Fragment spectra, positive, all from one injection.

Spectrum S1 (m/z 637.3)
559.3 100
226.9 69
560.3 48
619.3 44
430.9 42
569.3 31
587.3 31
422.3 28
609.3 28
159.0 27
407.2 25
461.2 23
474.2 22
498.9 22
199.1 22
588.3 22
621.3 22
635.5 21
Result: Best ion formula, uncertain: C34H41N2O10+. This spectrum alone may not be enough to confirm it. RT = 9.7 min

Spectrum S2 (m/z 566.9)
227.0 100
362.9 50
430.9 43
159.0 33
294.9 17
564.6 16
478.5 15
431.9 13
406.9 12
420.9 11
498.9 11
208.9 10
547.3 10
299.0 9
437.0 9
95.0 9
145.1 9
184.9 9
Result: Likely inorganic or metal-containing ion. A better scan would help confirm this. Confidence 0.70. RT = 10.9 min

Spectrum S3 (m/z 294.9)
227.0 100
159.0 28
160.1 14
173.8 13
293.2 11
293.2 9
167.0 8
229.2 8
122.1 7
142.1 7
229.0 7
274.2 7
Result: Likely inorganic or metal-containing ion. Confidence 0.80. RT = 11.1 min

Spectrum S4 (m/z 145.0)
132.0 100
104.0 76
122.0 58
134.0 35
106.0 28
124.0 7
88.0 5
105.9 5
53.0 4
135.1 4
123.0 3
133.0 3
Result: Likely inorganic or metal-containing ion. Confidence 0.80. RT = 12.3 min

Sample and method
Source: Cyanobacteria
Instrument: maXis
Preparation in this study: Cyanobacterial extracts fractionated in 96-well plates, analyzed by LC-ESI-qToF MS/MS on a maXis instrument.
Method: LC-ESI-qToF MS/MS, maXis
Data set: Cyanobacteria
